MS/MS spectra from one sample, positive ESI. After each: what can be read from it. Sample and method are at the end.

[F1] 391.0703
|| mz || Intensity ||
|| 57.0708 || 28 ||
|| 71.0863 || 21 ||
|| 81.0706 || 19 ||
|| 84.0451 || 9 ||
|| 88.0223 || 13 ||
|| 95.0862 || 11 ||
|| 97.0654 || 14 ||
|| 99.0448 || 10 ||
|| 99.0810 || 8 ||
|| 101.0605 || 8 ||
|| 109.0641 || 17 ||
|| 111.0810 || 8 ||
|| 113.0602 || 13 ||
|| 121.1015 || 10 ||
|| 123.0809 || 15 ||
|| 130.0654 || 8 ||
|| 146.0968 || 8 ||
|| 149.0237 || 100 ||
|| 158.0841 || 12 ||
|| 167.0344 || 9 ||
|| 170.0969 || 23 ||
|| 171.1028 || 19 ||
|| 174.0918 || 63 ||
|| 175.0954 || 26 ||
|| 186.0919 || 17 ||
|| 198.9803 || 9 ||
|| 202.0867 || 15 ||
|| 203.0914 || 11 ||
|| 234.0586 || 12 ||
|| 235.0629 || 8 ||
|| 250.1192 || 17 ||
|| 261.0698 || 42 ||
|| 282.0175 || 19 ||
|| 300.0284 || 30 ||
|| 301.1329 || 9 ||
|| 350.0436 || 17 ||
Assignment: Small ions: 146.0968 C10H12N+, 130.0654 C9H8N+, 123.0809 C8H11O+, 121.1015 C9H13+, 113.0602 C6H9O2+, 111.0810 C7H11O+, 101.0605 C5H9O2+, 99.0810 C6H11O+, 99.0448 C5H7O2+, 97.0654 C6H9O+, 95.0862 C7H11+, 84.0451 C4H6NO+, 81.0706 C6H9+, 71.0863 C5H11+, 57.0708 C4H9+. Retention time: 19.4 min.

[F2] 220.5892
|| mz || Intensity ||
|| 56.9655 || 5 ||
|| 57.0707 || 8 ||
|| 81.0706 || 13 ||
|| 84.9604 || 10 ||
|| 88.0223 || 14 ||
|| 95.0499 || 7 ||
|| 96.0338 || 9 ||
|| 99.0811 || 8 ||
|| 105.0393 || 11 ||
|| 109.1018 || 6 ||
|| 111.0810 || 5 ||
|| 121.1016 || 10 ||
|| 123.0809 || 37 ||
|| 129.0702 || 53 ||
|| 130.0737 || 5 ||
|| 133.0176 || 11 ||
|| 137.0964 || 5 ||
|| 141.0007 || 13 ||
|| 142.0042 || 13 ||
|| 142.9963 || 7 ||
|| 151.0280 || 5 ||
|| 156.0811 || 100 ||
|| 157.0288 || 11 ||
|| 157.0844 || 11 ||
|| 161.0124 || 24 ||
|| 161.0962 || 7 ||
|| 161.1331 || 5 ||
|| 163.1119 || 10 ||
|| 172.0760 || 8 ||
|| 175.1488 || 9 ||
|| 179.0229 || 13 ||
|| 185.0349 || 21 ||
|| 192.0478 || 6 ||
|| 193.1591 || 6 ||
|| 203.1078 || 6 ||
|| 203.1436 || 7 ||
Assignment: Not annotated. Retention time: 19.3 min.

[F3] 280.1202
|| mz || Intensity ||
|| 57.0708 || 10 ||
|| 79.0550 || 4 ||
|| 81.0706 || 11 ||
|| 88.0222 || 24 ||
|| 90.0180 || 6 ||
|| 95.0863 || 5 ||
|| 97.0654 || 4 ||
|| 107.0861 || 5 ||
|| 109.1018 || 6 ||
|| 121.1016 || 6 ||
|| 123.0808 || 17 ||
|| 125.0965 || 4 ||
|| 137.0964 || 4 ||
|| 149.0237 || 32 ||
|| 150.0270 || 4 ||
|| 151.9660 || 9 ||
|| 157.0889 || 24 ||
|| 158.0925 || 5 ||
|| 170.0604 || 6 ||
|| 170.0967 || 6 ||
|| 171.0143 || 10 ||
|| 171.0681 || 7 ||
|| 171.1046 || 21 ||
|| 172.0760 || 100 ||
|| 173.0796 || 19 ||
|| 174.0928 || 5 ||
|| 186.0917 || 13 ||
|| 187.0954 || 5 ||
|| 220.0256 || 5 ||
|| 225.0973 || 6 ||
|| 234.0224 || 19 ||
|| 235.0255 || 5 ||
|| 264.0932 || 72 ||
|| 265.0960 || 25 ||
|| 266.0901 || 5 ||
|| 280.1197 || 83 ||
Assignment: Small ions: 123.0808 C8H11O+, 121.1016 C9H13+, 109.1018 C8H13+, 81.0706 C6H9+, 57.0708 C4H9+. Retention time: 19.3 min.

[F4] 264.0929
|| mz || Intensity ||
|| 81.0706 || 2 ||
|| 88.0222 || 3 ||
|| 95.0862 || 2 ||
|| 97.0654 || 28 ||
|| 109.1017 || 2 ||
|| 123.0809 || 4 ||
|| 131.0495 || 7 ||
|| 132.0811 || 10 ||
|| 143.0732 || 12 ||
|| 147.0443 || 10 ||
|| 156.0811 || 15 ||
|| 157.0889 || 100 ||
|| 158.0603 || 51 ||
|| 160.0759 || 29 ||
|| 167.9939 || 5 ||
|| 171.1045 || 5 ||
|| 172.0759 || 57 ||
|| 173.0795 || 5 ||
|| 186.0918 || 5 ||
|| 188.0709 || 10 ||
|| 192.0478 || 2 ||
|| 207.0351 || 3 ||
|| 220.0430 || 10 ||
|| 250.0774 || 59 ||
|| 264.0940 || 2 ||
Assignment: No annotation. Retention time: 19.3 min.

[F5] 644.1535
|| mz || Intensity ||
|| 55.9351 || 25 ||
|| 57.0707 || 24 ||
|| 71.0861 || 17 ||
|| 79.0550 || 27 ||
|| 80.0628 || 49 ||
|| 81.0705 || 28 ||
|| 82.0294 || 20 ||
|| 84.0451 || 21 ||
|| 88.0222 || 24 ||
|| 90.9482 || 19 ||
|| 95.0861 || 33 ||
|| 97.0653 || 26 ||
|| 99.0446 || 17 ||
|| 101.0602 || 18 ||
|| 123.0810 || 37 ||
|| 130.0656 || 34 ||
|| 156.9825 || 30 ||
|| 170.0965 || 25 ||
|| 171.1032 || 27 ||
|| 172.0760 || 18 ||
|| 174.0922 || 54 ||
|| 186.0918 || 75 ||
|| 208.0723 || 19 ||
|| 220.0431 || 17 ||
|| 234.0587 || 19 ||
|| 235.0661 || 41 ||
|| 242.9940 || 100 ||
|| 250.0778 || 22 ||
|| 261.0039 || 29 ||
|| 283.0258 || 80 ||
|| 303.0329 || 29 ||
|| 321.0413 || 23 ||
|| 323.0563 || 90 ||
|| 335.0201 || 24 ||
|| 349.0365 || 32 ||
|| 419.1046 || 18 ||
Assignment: Small ions: 130.0656 C9H8N+, 123.0810 C8H11O+, 101.0602 C5H9O2+, 99.0446 C5H7O2+, 97.0653 C6H9O+, 95.0861 C7H11+, 84.0451 C4H6NO+, 82.0294 C4H4NO+, 81.0705 C6H9+, 79.0550 C6H7+, 71.0861 C5H11+, 57.0707 C4H9+. Commonly read as 130.0656 (indole methylene), 84.0451 (glutamate or glutamine fragment), though other structures fit. Retention time: 19.3 min.

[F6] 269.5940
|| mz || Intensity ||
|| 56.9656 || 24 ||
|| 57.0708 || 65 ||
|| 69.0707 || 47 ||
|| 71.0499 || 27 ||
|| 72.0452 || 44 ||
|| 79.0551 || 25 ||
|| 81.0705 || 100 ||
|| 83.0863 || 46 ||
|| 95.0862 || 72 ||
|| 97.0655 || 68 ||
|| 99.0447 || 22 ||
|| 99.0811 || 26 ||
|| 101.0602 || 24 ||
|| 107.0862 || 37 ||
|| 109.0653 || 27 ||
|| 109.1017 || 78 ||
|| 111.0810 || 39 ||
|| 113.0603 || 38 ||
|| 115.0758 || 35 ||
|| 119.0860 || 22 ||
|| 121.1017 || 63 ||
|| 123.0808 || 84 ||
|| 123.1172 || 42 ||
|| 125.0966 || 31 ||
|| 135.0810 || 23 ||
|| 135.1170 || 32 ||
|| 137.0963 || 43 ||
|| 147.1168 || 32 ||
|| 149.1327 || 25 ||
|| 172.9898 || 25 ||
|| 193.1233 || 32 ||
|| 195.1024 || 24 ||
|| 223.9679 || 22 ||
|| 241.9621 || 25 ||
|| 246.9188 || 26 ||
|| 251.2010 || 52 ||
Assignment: Small ions: 69.0707 C5H9+, 57.0708 C4H9+. Retention time: 19.3 min.

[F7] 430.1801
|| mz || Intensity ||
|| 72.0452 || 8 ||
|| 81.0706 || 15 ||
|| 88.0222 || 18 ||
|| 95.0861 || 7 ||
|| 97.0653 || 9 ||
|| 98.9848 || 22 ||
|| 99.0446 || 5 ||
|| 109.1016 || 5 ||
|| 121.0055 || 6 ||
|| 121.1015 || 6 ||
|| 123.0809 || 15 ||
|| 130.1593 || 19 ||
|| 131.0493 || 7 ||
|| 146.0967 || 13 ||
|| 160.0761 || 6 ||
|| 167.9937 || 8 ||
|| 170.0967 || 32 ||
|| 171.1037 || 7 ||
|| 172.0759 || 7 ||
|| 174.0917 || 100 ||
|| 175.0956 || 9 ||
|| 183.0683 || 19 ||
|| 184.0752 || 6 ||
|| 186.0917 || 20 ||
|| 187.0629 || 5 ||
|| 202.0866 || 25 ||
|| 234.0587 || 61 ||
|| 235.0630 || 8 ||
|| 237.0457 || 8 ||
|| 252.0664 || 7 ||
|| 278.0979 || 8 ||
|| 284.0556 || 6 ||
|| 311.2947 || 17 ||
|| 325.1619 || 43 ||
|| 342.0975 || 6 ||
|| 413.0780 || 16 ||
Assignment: Tentative formulas, best first: C22H28N3O4S+ (83% of fragment height). The first would be C22H27N3O4S as [M+H]+. Assuming C22H28N3O4S+: fragment formulas: 252.0664 C15H10NO3+, 234.0587 C12H12NO2S+, 202.0866 C12H12NO2+, 186.0917 C12H12NO+, 184.0752 C4H14N3O3S+, 172.0759 C11H10NO+, 160.0761 C10H10NO+, 146.0967 C10H12N+, 131.0493 C9H7O+, 130.1593 C8H20N+, 123.0809 C8H11O+, 121.1015 C9H13+, 109.1016 C8H13+, 99.0446 C5H7O2+, 97.0653 C6H9O+, 95.0861 C7H11+, 88.0222 C3H6NS+, 81.0706 C6H9+, 72.0452 C3H6NO+. Retention time: 19.3 min.

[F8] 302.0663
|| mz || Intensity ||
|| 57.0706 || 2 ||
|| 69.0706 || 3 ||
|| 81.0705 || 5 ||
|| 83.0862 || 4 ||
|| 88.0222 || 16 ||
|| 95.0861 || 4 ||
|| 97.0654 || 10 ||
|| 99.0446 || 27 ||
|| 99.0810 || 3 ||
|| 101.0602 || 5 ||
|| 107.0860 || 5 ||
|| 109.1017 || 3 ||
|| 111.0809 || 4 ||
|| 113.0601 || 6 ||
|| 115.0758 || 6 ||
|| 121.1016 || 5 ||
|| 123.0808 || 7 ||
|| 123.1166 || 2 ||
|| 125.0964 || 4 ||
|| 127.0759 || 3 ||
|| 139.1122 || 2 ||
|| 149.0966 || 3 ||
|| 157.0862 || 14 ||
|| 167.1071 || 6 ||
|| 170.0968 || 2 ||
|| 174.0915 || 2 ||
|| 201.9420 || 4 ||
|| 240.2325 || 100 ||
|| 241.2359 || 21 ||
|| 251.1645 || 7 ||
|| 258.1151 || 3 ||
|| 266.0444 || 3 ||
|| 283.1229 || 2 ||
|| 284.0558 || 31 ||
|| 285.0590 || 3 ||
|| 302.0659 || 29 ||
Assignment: Losses from the precursor: H2O to 284.0558. Small ions: 101.0602 C5H9O2+, 99.0446 C5H7O2+, 97.0654 C6H9O+. Retention time: 19.3 min.

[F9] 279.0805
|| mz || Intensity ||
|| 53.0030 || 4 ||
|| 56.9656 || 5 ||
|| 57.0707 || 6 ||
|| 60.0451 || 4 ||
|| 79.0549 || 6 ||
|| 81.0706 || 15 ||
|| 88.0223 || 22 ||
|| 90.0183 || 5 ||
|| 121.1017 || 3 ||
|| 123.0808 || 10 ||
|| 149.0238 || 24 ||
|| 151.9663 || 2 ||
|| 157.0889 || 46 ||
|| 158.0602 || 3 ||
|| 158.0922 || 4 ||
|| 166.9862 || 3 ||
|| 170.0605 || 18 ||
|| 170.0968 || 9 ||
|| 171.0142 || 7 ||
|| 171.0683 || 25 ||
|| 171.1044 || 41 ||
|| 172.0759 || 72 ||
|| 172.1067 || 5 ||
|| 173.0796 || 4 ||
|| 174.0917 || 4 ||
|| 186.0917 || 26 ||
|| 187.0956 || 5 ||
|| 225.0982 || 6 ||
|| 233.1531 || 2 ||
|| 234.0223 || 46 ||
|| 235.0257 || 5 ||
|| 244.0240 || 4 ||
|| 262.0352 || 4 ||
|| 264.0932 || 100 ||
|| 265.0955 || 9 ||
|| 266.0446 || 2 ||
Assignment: Losses from the precursor: C2H7N to 234.0223. Small ions: 123.0808 C8H11O+, 81.0706 C6H9+, 79.0549 C6H7+, 57.0707 C4H9+. Retention time: 19.4 min.

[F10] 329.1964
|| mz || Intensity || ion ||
|| 57.0707 || 23 || C4H9+ ||
|| 59.0500 || 11 || C3H7O+ ||
|| 67.0550 || 12 || C5H7+ ||
|| 69.0707 || 18 || C5H9+ ||
|| 79.0549 || 17 || C6H7+ ||
|| 81.0706 || 95 || C6H9+ ||
|| 83.0862 || 12 || C6H11+ ||
|| 85.0655 || 9 || C5H9O+ ||
|| 88.0222 || 12 ||  ||
|| 93.0706 || 10 || C7H9+ ||
|| 95.0862 || 25 || C7H11+ ||
|| 97.0655 || 44 || C6H9O+ ||
|| 98.9848 || 81 ||  ||
|| 99.0447 || 29 || C5H7O2+ ||
|| 99.0810 || 16 || C6H11O+ ||
|| 101.0604 || 20 || C5H9O2+ ||
|| 107.0861 || 14 || C8H11+ ||
|| 109.1017 || 21 || C8H13+ ||
|| 111.0810 || 20 || C7H11O+ ||
|| 113.0602 || 38 || C6H9O2+ ||
|| 115.0758 || 11 || C6H11O2+ ||
|| 119.0861 || 11 || C9H11+ ||
|| 121.1017 || 22 || C9H13+ ||
|| 123.0809 || 32 || C8H11O+ ||
|| 123.1173 || 14 || C9H15+ ||
|| 125.0965 || 14 || C8H13O+ ||
|| 137.0965 || 16 || C9H13O+ ||
|| 139.0758 || 11 || C8H11O2+ ||
|| 172.0762 || 9 ||  ||
|| 174.9924 || 9 ||  ||
|| 250.0418 || 20 ||  ||
|| 250.1181 || 9 ||  ||
|| 268.2639 || 100 ||  ||
|| 269.2672 || 11 ||  ||
|| 284.0557 || 13 ||  ||
|| 302.0665 || 12 ||  ||
Assignment: Ion formula probably C17H29O6+. Estimated probability 0.52. Retention time: 19.3 min.

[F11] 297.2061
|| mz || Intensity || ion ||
|| 53.0031 || 10 || C3HO+ ||
|| 57.0708 || 26 || C4H9+ ||
|| 79.0549 || 22 || C6H7+ ||
|| 81.0706 || 67 || C6H9+ ||
|| 83.0863 || 12 || C6H11+ ||
|| 88.0224 || 11 ||  ||
|| 95.0862 || 21 || C7H11+ ||
|| 97.0655 || 19 || C6H9O+ ||
|| 99.0446 || 13 || C5H7O2+ ||
|| 101.0604 || 10 || C5H9O2+ ||
|| 107.0859 || 12 || C8H11+ ||
|| 109.1016 || 21 || C8H13+ ||
|| 111.0812 || 12 || C7H11O+ ||
|| 113.0602 || 16 || C6H9O2+ ||
|| 119.0861 || 10 || C9H11+ ||
|| 121.1017 || 27 || C9H13+ ||
|| 123.0809 || 50 || C8H11O+ ||
|| 123.1172 || 28 || C9H15+ ||
|| 125.0964 || 13 || C8H13O+ ||
|| 135.1170 || 11 || C10H15+ ||
|| 137.0965 || 12 || C9H13O+ ||
|| 138.1280 || 15 ||  ||
|| 141.0910 || 14 || C8H13O2+ ||
|| 161.1327 || 11 || C12H17+ ||
|| 167.9939 || 28 ||  ||
|| 172.0761 || 12 ||  ||
|| 175.1484 || 14 || C13H19+ ||
|| 180.1012 || 11 ||  ||
|| 201.1637 || 10 ||  ||
|| 214.9945 || 27 ||  ||
|| 220.0253 || 100 ||  ||
|| 251.1760 || 40 ||  ||
|| 261.1857 || 13 || C17H25O2+ (2 H2O lost) ||
|| 279.1989 || 12 ||  ||
|| 280.0469 || 43 ||  ||
|| 284.0557 || 39 ||  ||
Assignment: Ion formula probably C17H29O4+. Estimated probability 0.78. Retention time: 19.3 min.
Ranked candidates for C17H28O4 [M+H]+: 0.20 10-Deoxymethynolide, CCC1OC(=O)C(C)C(O)C(C)CC(C)C(=O)C=CC1C; 0.06 C=CC(C)(O)CC(O)C=C(C)CC(C=C(C)C)OC(C)=O; 0.04 5,6-Dihydrocineromycin B, CC1=CCCC(C)C(C)OC(=O)C=CC(C)(O)CCC1O; 0.70 other

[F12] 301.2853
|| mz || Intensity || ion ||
|| 69.0708 || 3 ||  ||
|| 81.0706 || 3 ||  ||
|| 83.0861 || 3 ||  ||
|| 88.0223 || 3 ||  ||
|| 95.0861 || 3 ||  ||
|| 97.0655 || 7 || C6H9O+ ||
|| 99.0447 || 14 || C5H7O2+ ||
|| 99.0811 || 2 ||  ||
|| 101.0603 || 5 || C5H9O2+ ||
|| 107.0861 || 4 || C8H11+ ||
|| 109.1019 || 2 ||  ||
|| 111.0809 || 4 ||  ||
|| 113.0602 || 5 || C6H9O2+ ||
|| 115.0759 || 3 ||  ||
|| 121.1015 || 4 ||  ||
|| 123.0809 || 5 || C8H11O+ ||
|| 123.1173 || 2 ||  ||
|| 125.0965 || 3 ||  ||
|| 130.0656 || 2 ||  ||
|| 157.0864 || 7 ||  ||
|| 167.1071 || 4 ||  ||
|| 240.2326 || 100 || C15H30NO+ (C2H7NO lost) ||
|| 241.2361 || 11 ||  ||
|| 248.1730 || 3 ||  ||
|| 251.1649 || 4 ||  ||
|| 257.1074 || 2 ||  ||
|| 258.1159 || 4 ||  ||
|| 266.1830 || 2 ||  ||
|| 283.1243 || 3 ||  ||
|| 284.0558 || 13 ||  ||
|| 301.2854 || 4 || C17H37N2O2+ (precursor) ||
Assignment: C17H37N2O2+; most likely C17H36N2O2 as [M+H]+. No structure assigned. Estimated probability 0.82. Retention time: 19.4 min.
Ranked candidates: 0.30 lauramidopropyl dimethylamine oxide, CCCCCCCCCCCC(=O)NCCC[N+](C)(C)[O-] as [M+H]+; 0.07 3-(dodecanoylamino)propyl-hydroxy-dimethylazanium, CCCCCCCCCCCC(=O)NCCC[N+](C)(C)O as [M]+; 0.63 other

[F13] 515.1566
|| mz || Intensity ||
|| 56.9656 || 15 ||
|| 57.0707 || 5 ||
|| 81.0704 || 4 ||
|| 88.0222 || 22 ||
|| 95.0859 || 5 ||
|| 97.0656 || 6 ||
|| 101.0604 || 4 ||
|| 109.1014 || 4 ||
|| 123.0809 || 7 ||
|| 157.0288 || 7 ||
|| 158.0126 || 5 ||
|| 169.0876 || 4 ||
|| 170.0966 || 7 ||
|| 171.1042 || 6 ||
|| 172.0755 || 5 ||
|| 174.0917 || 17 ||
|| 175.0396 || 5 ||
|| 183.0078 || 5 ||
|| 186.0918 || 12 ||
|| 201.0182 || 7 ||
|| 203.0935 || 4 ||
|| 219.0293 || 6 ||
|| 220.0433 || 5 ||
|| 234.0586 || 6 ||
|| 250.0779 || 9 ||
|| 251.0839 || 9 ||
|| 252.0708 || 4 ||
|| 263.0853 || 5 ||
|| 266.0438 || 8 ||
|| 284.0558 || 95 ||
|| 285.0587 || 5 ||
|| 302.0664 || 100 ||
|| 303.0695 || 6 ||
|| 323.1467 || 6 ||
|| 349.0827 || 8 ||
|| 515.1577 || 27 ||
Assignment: Small ions: 123.0809 C8H11O+, 97.0656 C6H9O+. Retention time: 19.3 min.

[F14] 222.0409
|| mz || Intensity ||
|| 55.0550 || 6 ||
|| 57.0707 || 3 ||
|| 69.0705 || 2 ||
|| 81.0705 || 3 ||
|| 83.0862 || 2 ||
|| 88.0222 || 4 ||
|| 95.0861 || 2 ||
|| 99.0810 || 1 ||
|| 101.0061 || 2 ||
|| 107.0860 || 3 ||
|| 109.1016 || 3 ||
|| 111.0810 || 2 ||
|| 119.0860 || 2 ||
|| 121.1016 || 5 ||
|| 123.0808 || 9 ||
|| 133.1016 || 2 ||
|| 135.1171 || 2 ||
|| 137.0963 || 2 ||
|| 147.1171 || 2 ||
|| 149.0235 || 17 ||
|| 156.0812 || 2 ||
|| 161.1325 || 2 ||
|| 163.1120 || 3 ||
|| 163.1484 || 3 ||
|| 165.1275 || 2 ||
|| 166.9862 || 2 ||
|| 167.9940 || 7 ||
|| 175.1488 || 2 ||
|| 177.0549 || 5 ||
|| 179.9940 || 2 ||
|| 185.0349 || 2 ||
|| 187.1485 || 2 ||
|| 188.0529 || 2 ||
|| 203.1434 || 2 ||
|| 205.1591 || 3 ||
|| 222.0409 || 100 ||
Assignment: Ion formula C11H12NS2+; adduct and structure open. Another ion of the same compound would help confirm this. Retention time: 19.3 min.

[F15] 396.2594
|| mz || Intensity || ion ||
|| 56.9657 || 4 ||  ||
|| 57.0708 || 10 || C4H9+ ||
|| 59.0500 || 5 || C3H7O+ ||
|| 69.0455 || 18 ||  ||
|| 69.0707 || 4 ||  ||
|| 79.0550 || 6 || C6H7+ ||
|| 81.0706 || 17 || C6H9+ ||
|| 83.0862 || 4 ||  ||
|| 84.0451 || 6 || C4H6NO+ ||
|| 88.0222 || 4 ||  ||
|| 89.0604 || 19 || C4H9O2+ ||
|| 95.0862 || 4 || C7H11+ ||
|| 97.0656 || 4 || C6H9O+ ||
|| 99.0447 || 15 || C5H7O2+ ||
|| 101.0603 || 23 || C5H9O2+ ||
|| 101.0968 || 4 || C6H13O+ ||
|| 121.1015 || 3 ||  ||
|| 123.0810 || 7 || C8H11O+ ||
|| 129.0550 || 30 || C6H9O3+ ||
|| 130.0658 || 6 || C9H8N+ ||
|| 135.0807 || 4 ||  ||
|| 135.9891 || 4 || C2H2NO6+ ||
|| 145.1227 || 9 || C8H17O2+ ||
|| 165.0074 || 5 ||  ||
|| 170.0968 || 4 ||  ||
|| 171.1047 || 4 ||  ||
|| 173.0812 || 100 || C8H13O4+ ||
|| 174.0911 || 10 ||  ||
|| 186.0918 || 14 || C12H12NO+ ||
|| 250.1190 || 5 ||  ||
|| 252.0695 || 10 ||  ||
|| 284.0564 || 4 ||  ||
|| 288.0493 || 9 ||  ||
|| 302.0664 || 4 ||  ||
|| 306.0609 || 7 ||  ||
|| 324.0886 || 7 ||  ||
Assignment: Ion formula probably C18H38NO8+. Estimated probability 0.77. Retention time: 19.3 min.

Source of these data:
Source given for the study: environmental samples
Material: fracking fluid
Method: amino acid targeted analysis
Study: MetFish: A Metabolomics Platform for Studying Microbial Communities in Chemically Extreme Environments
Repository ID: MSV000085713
